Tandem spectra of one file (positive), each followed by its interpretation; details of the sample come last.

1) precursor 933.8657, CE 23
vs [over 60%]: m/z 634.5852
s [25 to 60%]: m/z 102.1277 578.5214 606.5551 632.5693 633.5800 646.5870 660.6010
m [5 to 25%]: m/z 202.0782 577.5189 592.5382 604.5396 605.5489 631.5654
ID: Ion formula C59H114NO6+; adduct and structure open. What was isolated is the M+1 isotope of that ion. Eluted at 788 s.

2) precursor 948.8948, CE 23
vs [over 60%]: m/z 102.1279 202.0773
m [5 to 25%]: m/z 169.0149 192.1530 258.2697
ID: Tentative composition C60H118NO6+. Eluted at 788 s.

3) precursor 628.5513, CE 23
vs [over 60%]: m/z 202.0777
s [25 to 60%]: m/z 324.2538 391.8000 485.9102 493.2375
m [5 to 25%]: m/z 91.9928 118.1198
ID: Tentative composition C37H74NO6+. A better scan would help confirm this. Much of the strong signal is not assigned to this ion. Eluted at 792 s.

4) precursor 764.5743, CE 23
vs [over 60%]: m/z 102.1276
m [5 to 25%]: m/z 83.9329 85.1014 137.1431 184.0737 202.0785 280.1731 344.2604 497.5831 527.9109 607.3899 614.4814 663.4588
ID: No annotation. Eluted at 791 s.

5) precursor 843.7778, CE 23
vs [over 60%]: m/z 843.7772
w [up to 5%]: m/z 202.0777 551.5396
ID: Tentative composition C53H104NaO5+. Another ion of the same compound would help confirm this. Eluted at 792 s.

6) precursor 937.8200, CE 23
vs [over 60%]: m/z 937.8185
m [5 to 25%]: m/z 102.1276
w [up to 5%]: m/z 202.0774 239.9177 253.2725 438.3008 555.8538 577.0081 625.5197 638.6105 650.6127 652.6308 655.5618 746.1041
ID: Ion formula C59H110NaO6+; adduct and structure open. Another ion of the same compound would help confirm this. Eluted at 790 s.

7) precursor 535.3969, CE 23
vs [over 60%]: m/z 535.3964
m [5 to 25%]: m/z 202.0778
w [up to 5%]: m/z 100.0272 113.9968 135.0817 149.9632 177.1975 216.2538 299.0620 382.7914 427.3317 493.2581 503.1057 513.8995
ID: Tentative composition C30H56NaO6+. Another ion of the same compound would help confirm this. Eluted at 790 s.

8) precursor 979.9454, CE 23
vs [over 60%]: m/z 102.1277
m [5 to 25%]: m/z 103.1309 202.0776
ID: Tentative composition C62H124NO6+. What was isolated is the M+1 isotope of that ion. (p = 0.83). Eluted at 792 s.

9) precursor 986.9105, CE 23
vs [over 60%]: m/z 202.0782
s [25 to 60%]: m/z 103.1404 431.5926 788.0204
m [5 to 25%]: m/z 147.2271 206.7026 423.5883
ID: C63H120NO6+; most likely C63H116O6 as [M+NH4]+. No structure assigned. Much of the strong signal is not assigned to this ion. Eluted at 789 s.

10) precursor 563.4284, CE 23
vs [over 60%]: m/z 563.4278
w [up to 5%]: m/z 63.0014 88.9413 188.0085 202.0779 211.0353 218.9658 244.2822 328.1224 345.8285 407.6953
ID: Ion formula C32H60NaO6+; adduct and structure open. Another ion of the same compound would help confirm this. Eluted at 789 s.

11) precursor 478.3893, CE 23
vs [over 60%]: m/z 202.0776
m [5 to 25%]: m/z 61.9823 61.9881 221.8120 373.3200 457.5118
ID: Tentative composition C29H52NO4+. A better scan would help confirm this. Eluted at 789 s.

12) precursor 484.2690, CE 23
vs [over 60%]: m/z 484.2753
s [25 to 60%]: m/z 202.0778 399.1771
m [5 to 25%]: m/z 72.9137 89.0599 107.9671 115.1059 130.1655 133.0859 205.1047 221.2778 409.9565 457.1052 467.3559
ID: Unknown. Eluted at 791 s.

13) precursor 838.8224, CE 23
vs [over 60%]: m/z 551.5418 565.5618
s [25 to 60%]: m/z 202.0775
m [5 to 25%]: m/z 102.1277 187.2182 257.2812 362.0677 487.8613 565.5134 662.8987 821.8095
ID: Tentative composition C53H108NO5+. Eluted at 791 s.

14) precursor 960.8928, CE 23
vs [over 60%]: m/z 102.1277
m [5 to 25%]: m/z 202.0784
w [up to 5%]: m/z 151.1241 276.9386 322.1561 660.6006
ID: Tentative composition C61H118NO6+. A better scan would help confirm this. (p = 0.72). Eluted at 790 s.

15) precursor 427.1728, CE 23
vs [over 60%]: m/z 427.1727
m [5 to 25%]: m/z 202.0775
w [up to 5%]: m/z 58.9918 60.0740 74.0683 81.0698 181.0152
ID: Tentative composition C22H28NaO7+. Another ion of the same compound would help confirm this. (p = 0.66). Eluted at 789 s.
Assigned peaks: 427.1727 = C22H28NaO7+ (precursor); 81.0698 = C6H9+

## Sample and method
Species: Homo sapiens
MS platform: Thermo Orbitrap Exploris 240
Study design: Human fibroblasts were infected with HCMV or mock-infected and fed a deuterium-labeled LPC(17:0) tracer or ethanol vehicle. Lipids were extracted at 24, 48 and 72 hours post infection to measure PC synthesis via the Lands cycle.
Treatment: HCMV infection (TB40/E-GFP)
Material: cultured fibroblast cells
Strain: HFF-hTERT fibroblasts
Time: 24 hours post infection
Sample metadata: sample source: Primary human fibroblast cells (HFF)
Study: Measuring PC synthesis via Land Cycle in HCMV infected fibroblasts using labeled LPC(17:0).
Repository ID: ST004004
